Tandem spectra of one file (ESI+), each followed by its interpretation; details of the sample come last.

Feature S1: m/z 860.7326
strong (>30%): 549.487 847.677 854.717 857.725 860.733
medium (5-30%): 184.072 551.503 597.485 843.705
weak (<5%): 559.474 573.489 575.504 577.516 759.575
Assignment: Tentative composition C53H98NO7+. Another ion of the same compound would help confirm this. Much of the strong signal is not assigned to this ion. RT 9.8 min.

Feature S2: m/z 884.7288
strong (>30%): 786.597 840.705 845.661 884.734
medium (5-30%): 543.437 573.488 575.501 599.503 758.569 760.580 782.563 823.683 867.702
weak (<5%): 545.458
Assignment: Tentative composition C55H98NO7+. Another ion of the same compound would help confirm this. Much of the strong signal is not assigned to this ion. RT 9.6 min.

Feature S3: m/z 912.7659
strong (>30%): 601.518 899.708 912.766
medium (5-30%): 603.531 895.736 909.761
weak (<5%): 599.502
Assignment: Tentative composition C57H102NO7+. Much of the strong signal is not assigned to this ion. RT 9.9 min.

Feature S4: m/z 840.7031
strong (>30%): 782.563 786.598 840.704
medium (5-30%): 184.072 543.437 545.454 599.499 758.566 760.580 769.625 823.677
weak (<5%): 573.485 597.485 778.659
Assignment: Ion formula C53H94NO6+; adduct and structure open. Much of the strong signal is not assigned to this ion. RT 9.6 min.

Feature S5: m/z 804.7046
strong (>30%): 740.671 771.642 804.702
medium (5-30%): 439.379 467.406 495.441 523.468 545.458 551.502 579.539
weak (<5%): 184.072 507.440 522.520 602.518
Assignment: Tentative composition C50H94NO6+. Class: Glycerolipids. (p = 0.74). RT 9.8 min.
Peak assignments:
439.379 C27H51O4+
467.406 C29H55O4+
495.441 C31H59O4+
507.440 C32H59O4+
523.468 C33H63O4+
545.458 C35H61O4+
551.502 C35H67O4+
740.671 C45H90NO6+ loss of C5H4
804.702 C50H94NO6+ precursor

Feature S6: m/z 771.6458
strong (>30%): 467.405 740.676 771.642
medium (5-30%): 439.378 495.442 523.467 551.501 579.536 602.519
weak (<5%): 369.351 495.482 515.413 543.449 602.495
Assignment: Tentative composition C47H88NaO6+. Another ion of the same compound would help confirm this. (p = 0.81). RT 9.8 min.
Peak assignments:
439.378 C27H51O4+
467.405 C27H56NaO4+
495.442 C31H59O4+
523.467 C31H64NaO4+
579.536 C37H71O4+ loss of C10H17NaO2
771.642 C47H88NaO6+ precursor

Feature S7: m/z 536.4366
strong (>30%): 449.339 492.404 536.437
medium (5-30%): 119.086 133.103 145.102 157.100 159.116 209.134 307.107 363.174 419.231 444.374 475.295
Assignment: By mass alone: 159.116 C12H15+, 145.102 C11H13+, 119.086 C9H11+. Formula: undetermined. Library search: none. RT 9.5 min.

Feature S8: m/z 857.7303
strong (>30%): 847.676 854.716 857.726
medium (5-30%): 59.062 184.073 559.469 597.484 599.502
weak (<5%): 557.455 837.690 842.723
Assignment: Tentative composition C53H97N2O6+. Another ion of the same compound would help confirm this. RT 9.8 min.

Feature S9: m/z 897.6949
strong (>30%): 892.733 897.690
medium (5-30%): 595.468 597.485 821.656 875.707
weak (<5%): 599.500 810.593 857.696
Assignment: Ion formula C57H94NaO6+; adduct and structure open. RT 9.7 min.

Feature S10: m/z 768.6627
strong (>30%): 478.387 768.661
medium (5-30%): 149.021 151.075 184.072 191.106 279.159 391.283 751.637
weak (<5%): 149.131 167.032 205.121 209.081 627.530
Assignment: Tentative composition C53H86NO2+. This scan alone may not settle the call. Much of the strong signal is not assigned to this ion. RT 9.6 min.

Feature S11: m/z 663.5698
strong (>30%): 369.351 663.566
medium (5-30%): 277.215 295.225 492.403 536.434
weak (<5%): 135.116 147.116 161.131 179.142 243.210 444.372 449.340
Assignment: C45H75O3+; most likely C45H74O3 as [M+H]+. No structure assigned. Class: Steroids and steroid derivatives. (p = 0.98). RT 9.5 min.
Peak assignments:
277.215 C18H29O2+
295.225 C18H31O3+
369.351 C27H45+
663.566 C45H75O3+ precursor
Chance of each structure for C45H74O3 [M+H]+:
CCCCCc1oc(CCCCCCC(=O)OC2CCC3(C)C(=CCC4C3CCC3(C)C(C(C)CCCC(C)C)CCC43)C2)c(C)c1C, p=0.14
other, p=0.86

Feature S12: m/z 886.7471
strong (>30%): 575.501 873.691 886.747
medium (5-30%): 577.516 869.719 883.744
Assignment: Ion formula C55H100NO7+; adduct and structure open. This scan alone may not settle the call. Much of the strong signal is not assigned to this ion. RT 9.8 min.

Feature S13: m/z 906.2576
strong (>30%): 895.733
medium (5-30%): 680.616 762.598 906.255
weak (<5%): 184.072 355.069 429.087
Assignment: Likely siloxane background ion. This scan alone may not settle the call. (p = 0.93). RT 9.4 min.

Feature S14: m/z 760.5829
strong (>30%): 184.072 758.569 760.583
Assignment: Ion formula C42H83NO8P+; adduct and structure open. RT 9.6 min.

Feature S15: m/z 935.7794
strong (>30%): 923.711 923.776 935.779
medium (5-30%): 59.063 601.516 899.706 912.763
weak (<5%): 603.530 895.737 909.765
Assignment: Tentative composition C59H103N2O6+. Another ion of the same compound would help confirm this. RT 9.9 min.

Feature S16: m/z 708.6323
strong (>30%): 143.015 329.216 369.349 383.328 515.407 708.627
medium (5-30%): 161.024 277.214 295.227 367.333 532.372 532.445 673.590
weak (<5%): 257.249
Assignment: Tentative composition C47H82NO3+. This scan alone may not settle the call. RT 9.5 min.

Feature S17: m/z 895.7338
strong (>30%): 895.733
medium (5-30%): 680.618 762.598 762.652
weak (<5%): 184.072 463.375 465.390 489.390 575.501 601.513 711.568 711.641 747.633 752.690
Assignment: Ion formula C55H100NaO7+; adduct and structure open. Another ion of the same compound would help confirm this. RT 9.4 min.

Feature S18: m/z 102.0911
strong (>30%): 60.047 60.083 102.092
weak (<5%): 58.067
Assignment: Tentative composition C5H12NO+. RT 9.5 min.

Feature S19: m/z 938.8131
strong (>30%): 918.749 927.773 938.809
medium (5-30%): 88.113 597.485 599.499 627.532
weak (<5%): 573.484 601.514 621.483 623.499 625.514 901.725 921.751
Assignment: Tentative composition C60H108NO6+. RT 9.9 min.

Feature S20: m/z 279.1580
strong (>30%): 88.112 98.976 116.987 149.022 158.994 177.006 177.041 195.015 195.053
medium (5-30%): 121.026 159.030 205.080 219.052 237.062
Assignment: C16H23O4+; most likely C16H22O4 as [M+H]+. No structure assigned. Much of the strong signal is not assigned to this ion. RT 9.6 min.

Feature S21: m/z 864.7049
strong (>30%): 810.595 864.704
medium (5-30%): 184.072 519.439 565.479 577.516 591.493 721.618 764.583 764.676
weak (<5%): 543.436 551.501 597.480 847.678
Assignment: Tentative composition C55H94NO6+. RT 9.6 min.

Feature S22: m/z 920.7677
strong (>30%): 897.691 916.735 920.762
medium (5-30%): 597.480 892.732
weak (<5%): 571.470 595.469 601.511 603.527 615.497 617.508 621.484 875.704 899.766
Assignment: Ion formula C59H102NO6+; adduct and structure open. Much of the strong signal is not assigned to this ion. RT 9.7 min.

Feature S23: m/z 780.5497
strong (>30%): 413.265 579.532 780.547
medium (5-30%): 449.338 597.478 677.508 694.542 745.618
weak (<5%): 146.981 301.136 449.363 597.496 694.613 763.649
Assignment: Tentative composition C42H80NNaO8P+. Class: Glycerophospholipids. (p = 0.66). RT 9.7 min.
Peak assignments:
146.981 C2H5NaO4P+
449.338 C24H50O5P+
449.363 C28H49O4+
780.547 C42H80NNaO8P+ precursor

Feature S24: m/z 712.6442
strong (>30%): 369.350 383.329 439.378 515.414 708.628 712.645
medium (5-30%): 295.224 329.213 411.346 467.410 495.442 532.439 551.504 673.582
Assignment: Tentative composition C43H86NO6+. Class: Glycerolipids. (p = 0.74). RT 9.5 min.
Peak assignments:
369.350 C27H45+
383.329 C27H43O+
411.346 C25H47O4+
439.378 C27H51O4+
467.410 C29H55O4+
495.442 C31H59O4+
551.504 C35H67O4+ loss of C8H19NO2
712.645 C43H86NO6+ precursor

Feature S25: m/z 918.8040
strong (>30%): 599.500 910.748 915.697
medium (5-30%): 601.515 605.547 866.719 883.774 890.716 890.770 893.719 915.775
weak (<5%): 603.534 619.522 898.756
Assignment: Tentative composition C57H108NO7+. This scan alone may not settle the call. Much of the strong signal is not assigned to this ion. RT 9.7 min.

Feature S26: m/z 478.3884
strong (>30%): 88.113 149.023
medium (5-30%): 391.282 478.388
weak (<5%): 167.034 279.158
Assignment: Tentative composition C29H52NO4+. RT 9.6 min.

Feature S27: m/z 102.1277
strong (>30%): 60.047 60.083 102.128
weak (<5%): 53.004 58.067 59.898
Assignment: Tentative composition C6H16N+. RT 9.8 min.

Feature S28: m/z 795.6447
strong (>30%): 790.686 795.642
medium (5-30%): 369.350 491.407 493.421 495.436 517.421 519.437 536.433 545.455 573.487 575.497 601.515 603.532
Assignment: Tentative composition C49H88NaO6+. RT 9.7 min.

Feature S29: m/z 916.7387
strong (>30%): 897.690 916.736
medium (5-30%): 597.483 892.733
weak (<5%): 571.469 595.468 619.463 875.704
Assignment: Ion formula C59H98NO6+; adduct and structure open. Much of the strong signal is not assigned to this ion. RT 9.7 min.

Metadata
Species: Homo sapiens
Material: plasma
Project: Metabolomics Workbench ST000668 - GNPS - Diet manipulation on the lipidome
